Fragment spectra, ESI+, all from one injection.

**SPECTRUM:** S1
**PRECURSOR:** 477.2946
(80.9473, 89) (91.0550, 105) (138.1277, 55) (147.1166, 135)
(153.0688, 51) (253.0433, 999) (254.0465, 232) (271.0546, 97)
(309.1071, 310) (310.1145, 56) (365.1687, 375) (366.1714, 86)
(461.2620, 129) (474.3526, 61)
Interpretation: By mass alone: 138.1277 C9H16N+, 91.0550 C7H7+. RT = 587 s

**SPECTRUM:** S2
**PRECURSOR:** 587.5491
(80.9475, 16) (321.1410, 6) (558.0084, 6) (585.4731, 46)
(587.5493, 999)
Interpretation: Composition C36H72N2NaO2+; not identified further. This ion alone may not settle the call. RT = 594 s

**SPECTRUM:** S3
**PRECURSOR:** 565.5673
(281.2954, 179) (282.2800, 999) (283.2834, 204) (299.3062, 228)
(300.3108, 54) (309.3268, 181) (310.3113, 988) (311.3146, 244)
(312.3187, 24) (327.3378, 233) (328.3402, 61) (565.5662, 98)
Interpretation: [M+H]+ of C36H72N2O2; probably N-[2-(hexadecanoylamino)ethyl]octadecanamide, CCCCCCCCCCCCCCCCCC(=O)NCCNC(=O)CCCCCCCCCCCCCCC or a near isomer. RT = 598 s.
Structure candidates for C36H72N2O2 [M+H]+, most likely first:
- N-[2-(hexadecanoylamino)ethyl]octadecanamide, CCCCCCCCCCCCCCCCCC(=O)NCCNC(=O)CCCCCCCCCCCCCCC (73%)
- other (27%)

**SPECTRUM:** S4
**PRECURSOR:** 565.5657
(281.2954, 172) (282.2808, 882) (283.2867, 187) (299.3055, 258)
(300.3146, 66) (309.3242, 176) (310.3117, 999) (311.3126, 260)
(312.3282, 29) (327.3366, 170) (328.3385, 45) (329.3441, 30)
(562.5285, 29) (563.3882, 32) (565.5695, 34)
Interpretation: [M+H]+ of C36H72N2O2; probably N-[2-(hexadecanoylamino)ethyl]octadecanamide, CCCCCCCCCCCCCCCCCC(=O)NCCNC(=O)CCCCCCCCCCCCCCC or a near isomer. RT = 628 s.
Structure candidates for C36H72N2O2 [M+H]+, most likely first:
- N-[2-(hexadecanoylamino)ethyl]octadecanamide, CCCCCCCCCCCCCCCCCC(=O)NCCNC(=O)CCCCCCCCCCCCCCC (73%)
- other (27%)

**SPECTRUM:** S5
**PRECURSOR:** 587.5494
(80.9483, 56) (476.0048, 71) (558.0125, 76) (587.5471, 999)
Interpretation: Reads as inorganic or metal-containing ion. A better scan would help confirm this. RT = 633 s

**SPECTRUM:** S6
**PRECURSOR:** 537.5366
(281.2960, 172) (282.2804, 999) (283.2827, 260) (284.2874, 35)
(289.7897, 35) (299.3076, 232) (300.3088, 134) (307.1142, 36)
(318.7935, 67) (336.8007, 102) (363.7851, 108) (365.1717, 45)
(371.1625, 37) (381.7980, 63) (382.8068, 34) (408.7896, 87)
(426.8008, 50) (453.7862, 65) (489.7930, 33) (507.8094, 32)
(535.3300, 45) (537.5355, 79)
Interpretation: Tentatively N-[2-(hexadecanoylamino)ethyl]hexadecanamide, CCCCCCCCCCCCCCCC(=O)NCCNC(=O)CCCCCCCCCCCCCCC or a related isomer (C34H68N2O2, [M+H]+). RT = 634 s.
Structure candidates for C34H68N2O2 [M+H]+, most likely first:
- N-[2-(hexadecanoylamino)ethyl]hexadecanamide, CCCCCCCCCCCCCCCC(=O)NCCNC(=O)CCCCCCCCCCCCCCC (65%)
- other (35%)

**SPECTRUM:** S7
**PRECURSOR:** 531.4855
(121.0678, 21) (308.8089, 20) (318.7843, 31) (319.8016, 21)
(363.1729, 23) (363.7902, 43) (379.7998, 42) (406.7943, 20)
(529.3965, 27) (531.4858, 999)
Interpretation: Composition C32H64N2NaO2+; not identified further. This ion alone may not settle the call. RT = 641 s

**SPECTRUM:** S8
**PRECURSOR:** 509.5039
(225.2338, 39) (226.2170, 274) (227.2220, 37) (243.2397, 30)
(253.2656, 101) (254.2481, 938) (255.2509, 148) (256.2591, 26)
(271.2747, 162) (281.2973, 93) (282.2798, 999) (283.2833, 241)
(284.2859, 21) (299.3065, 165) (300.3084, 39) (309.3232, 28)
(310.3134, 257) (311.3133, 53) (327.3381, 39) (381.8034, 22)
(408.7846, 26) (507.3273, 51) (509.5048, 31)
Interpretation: Tentatively N-[2-(tetradecanoylamino)ethyl]hexadecanamide, CCCCCCCCCCCCCCCC(=O)NCCNC(=O)CCCCCCCCCCCCC or a related isomer (C32H64N2O2, [M+H]+). RT = 642 s.
Structure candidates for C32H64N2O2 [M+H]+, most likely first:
- N-[2-(tetradecanoylamino)ethyl]hexadecanamide, CCCCCCCCCCCCCCCC(=O)NCCNC(=O)CCCCCCCCCCCCC (50%)
- other (50%)

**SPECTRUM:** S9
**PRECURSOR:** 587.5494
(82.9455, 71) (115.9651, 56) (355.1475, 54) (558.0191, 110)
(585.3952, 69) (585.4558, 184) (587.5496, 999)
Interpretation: Composition C36H72N2NaO2+; not identified further. This ion alone may not settle the call. RT = 662 s

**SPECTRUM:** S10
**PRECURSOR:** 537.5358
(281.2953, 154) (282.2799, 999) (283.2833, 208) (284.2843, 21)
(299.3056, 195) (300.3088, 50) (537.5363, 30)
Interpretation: Tentatively N-[2-(hexadecanoylamino)ethyl]hexadecanamide, CCCCCCCCCCCCCCCC(=O)NCCNC(=O)CCCCCCCCCCCCCCC or a related isomer (C34H68N2O2, [M+H]+). RT = 693 s.
Structure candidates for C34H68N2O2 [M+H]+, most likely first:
- N-[2-(hexadecanoylamino)ethyl]hexadecanamide, CCCCCCCCCCCCCCCC(=O)NCCNC(=O)CCCCCCCCCCCCCCC (68%)
- other (32%)

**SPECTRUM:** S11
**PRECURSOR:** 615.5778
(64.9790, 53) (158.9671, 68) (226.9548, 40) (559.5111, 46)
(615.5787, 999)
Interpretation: Reads as inorganic or metal-containing ion. RT = 713 s

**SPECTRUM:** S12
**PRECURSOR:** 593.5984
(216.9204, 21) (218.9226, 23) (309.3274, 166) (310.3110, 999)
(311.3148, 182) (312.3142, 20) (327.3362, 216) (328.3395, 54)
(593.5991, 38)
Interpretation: Tentative composition C38H77N2O2+. The call may need more than this one scan. RT = 722 s.
Structure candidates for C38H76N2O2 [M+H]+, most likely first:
- CCCCCCCCCCCCCCCCCC(=O)NCCNC(=O)CCCCCCCCCCCCCCCCC (52%)
- N-(2-aminoethyl)-N-octadecanoyloctadecanamide, CCCCCCCCCCCCCCCCCC(=O)N(CCN)C(=O)CCCCCCCCCCCCCCCCC (3%)
- other (45%)

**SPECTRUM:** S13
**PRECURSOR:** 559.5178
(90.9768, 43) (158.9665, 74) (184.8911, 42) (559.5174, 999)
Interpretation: Reads as inorganic or metal-containing ion. A better scan would help confirm this. RT = 723 s

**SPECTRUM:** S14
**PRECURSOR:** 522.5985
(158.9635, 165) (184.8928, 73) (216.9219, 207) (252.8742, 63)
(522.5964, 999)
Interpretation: Tentative composition C36H76N+. RT = 725 s

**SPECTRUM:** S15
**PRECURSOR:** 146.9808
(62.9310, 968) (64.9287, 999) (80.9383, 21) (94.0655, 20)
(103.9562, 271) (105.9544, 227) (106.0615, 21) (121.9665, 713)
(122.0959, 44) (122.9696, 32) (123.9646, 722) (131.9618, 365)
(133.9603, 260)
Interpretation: Reads as inorganic or metal-containing ion. RT = 729 s

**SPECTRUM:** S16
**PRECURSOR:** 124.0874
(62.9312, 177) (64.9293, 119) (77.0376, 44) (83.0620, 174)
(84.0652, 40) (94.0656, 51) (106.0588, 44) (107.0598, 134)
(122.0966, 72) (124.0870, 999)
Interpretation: Tentative composition C6H10N3+. A better scan would help confirm this. RT = 729 s

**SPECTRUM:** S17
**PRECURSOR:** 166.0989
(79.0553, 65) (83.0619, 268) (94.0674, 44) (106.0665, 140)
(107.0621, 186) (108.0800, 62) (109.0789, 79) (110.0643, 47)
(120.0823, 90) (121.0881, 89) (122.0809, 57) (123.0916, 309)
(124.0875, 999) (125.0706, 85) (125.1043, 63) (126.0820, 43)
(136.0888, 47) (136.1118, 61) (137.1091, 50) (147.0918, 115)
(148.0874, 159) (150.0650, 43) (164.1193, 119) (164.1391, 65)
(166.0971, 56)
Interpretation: Precursor loses C2H2O to 124.0875. By mass alone: 148.0874 C8H10N3+, 124.0875 C6H10N3+, 123.0916 C7H11N2+. RT = 730 s

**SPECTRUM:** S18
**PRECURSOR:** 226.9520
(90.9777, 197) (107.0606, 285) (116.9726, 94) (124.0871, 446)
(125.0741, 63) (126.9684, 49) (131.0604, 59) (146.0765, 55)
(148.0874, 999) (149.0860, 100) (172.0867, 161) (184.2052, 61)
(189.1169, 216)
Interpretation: Reads as inorganic or metal-containing ion. A better scan would help confirm this. RT = 731 s

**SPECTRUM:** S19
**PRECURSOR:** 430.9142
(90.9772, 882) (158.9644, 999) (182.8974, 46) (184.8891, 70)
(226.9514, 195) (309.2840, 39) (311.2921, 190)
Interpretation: Likely salt cluster ion: C6H6O12Na7+. RT = 731 s

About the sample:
Source: Acinonyx jubatus
Acquired on: maXis
Study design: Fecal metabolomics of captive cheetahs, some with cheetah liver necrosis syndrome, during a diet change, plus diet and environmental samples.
Material: feces
Health: healthy
Data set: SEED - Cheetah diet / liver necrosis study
